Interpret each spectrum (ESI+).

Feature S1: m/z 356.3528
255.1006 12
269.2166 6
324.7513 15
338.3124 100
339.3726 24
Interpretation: The ion is C22H46NO2+. Much of the strong signal is not assigned to this ion. Eluted at 1814 s.

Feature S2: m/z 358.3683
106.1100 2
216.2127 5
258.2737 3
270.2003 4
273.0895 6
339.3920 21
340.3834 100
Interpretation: Tentative composition C22H48NO2+. Eluted at 1815 s.

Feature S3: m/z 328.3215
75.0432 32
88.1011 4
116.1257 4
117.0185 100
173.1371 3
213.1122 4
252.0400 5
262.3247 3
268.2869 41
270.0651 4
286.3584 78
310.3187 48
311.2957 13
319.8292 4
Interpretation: Tentative composition C20H42NO2+. Much of the strong signal is not assigned to this ion. Eluted at 1815 s.

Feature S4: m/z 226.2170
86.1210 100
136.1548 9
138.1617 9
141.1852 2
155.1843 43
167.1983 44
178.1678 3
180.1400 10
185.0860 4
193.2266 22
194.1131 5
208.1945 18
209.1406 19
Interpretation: Tentative composition C14H28NO+. A better scan would help confirm this. Much of the strong signal is not assigned to this ion. Eluted at 1822 s.

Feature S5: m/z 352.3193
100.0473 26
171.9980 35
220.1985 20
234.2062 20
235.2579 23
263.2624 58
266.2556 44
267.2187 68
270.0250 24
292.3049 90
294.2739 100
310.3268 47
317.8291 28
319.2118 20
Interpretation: Tentative composition C20H43NNaO2+. Another ion of the same compound would help confirm this. Much of the strong signal is not assigned to this ion. Eluted at 1822 s.

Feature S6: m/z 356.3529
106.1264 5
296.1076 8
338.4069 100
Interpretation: The ion is C22H46NO2+. Much of the strong signal is not assigned to this ion. Eluted at 1823 s.

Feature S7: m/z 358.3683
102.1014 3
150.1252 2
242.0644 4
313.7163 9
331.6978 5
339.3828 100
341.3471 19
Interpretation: The ion is C22H48NO2+. Eluted at 1824 s.

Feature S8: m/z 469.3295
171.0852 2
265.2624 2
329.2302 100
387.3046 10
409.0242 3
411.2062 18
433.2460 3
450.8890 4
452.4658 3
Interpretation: Tentative composition C28H46NaO4+. A better scan would help confirm this. Much of the strong signal is not assigned to this ion. Eluted at 1824 s.

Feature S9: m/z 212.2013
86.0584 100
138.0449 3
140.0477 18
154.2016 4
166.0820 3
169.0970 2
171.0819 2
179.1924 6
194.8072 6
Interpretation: Tentative composition C13H26NO+. Much of the strong signal is not assigned to this ion. Eluted at 1828 s.

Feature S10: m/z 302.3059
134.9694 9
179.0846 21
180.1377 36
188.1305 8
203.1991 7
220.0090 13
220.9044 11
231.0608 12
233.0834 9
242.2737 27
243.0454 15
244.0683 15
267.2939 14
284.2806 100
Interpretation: Tentative composition C18H40NO2+. Much of the strong signal is not assigned to this ion. Eluted at 1829 s.

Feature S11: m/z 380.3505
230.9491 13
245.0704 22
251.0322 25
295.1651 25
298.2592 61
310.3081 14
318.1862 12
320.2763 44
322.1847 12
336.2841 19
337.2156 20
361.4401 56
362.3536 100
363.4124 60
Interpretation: Tentative composition C22H47NNaO2+. Another ion of the same compound would help confirm this. Much of the strong signal is not assigned to this ion. Eluted at 1829 s.

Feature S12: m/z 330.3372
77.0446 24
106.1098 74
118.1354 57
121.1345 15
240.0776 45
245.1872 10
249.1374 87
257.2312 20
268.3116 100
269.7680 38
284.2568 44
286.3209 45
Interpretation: The ion is C20H44NO2+. Much of the strong signal is not assigned to this ion. Eluted at 1830 s.

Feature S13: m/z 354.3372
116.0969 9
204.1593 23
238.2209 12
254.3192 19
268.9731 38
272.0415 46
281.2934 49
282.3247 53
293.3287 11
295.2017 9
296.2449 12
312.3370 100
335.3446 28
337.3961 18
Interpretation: Tentative composition C22H44NO2+. Much of the strong signal is not assigned to this ion. Eluted at 1832 s.

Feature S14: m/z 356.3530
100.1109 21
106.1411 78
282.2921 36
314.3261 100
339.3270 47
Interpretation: The ion is C22H46NO2+. Eluted at 1832 s.

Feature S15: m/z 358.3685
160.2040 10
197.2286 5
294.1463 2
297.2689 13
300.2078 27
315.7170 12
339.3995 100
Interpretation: Tentative composition C22H48NO2+. Eluted at 1833 s.

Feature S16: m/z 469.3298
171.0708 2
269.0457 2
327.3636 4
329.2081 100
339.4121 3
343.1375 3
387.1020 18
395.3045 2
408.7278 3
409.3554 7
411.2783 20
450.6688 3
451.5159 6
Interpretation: Tentative composition C28H46NaO4+. Eluted at 1833 s.
Peak formulas, by exact mass: m/z 329.2081 C19H30NaO3+

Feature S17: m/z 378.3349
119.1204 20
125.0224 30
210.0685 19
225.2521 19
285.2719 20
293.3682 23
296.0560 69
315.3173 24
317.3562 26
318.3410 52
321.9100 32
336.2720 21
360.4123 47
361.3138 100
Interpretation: The ion is C22H45NNaO2+. Another ion of the same compound would help confirm this. Much of the strong signal is not assigned to this ion. Eluted at 1835 s.

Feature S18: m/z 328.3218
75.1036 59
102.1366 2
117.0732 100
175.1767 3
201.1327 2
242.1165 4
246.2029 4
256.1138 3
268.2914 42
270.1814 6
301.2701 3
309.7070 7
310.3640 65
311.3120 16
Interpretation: Tentative composition C20H42NO2+. Much of the strong signal is not assigned to this ion. Eluted at 1835 s.

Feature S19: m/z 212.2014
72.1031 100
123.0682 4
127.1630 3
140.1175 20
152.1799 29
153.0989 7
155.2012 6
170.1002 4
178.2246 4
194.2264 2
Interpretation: Tentative composition C13H26NO+. A better scan would help confirm this. Much of the strong signal is not assigned to this ion. Eluted at 1837 s.

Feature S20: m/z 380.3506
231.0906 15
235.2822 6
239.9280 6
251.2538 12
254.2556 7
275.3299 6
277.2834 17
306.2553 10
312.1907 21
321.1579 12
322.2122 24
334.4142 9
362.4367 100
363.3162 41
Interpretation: Tentative composition C22H47NNaO2+. Another ion of the same compound would help confirm this. Much of the strong signal is not assigned to this ion. Eluted at 1838 s.

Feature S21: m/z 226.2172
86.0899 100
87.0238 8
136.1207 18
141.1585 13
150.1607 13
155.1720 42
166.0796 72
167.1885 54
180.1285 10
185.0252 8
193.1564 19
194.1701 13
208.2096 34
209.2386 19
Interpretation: Tentative composition C14H28NO+. A better scan would help confirm this. Much of the strong signal is not assigned to this ion. Eluted at 1840 s.

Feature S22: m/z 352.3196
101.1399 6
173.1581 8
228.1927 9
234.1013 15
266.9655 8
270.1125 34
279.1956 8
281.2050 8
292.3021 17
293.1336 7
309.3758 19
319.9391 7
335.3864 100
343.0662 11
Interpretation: Tentative composition C20H43NNaO2+. Another ion of the same compound would help confirm this. Much of the strong signal is not assigned to this ion. Eluted at 1840 s.

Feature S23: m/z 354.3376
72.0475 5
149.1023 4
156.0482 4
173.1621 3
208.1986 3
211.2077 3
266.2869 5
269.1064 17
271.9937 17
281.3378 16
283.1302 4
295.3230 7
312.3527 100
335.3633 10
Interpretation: Tentative composition C22H44NO2+. A better scan would help confirm this. Much of the strong signal is not assigned to this ion. Eluted at 1841 s.

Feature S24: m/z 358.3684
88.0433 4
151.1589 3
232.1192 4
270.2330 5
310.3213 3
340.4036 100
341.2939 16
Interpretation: Tentative composition C22H48NO2+. Eluted at 1842 s.

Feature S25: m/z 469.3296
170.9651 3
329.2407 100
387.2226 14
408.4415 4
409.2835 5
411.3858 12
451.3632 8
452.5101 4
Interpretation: Tentative composition C28H46NaO4+. A better scan would help confirm this. Much of the strong signal is not assigned to this ion. Eluted at 1842 s.

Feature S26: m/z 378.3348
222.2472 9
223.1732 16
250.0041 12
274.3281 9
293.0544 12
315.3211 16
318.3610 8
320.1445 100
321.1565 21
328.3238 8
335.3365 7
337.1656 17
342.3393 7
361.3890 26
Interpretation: Tentative composition C22H45NNaO2+. Another ion of the same compound would help confirm this. Much of the strong signal is not assigned to this ion. Eluted at 1844 s.

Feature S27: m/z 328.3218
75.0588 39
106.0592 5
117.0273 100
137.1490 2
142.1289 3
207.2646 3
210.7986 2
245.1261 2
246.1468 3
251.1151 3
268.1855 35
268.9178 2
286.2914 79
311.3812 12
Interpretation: Tentative composition C20H42NO2+. A better scan would help confirm this. Much of the strong signal is not assigned to this ion. Eluted at 1845 s.

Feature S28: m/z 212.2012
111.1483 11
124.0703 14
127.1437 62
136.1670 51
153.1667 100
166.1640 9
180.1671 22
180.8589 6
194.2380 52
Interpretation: Tentative composition C13H26NO+. Much of the strong signal is not assigned to this ion. Eluted at 1846 s.

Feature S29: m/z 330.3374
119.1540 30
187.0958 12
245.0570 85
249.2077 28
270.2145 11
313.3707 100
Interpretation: Tentative composition C20H44NO2+. Much of the strong signal is not assigned to this ion. Eluted at 1848 s.

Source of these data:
Organism or sample type: Homo sapiens
Mass spectrometer: LTQ Orbitrap Velos
Study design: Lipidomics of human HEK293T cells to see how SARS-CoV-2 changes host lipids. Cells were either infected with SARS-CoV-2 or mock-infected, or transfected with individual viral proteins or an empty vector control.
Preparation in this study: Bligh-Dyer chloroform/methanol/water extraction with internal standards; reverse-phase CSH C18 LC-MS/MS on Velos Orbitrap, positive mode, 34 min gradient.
Time: 48 h
Strain: HEK293T
Material: cells
Title: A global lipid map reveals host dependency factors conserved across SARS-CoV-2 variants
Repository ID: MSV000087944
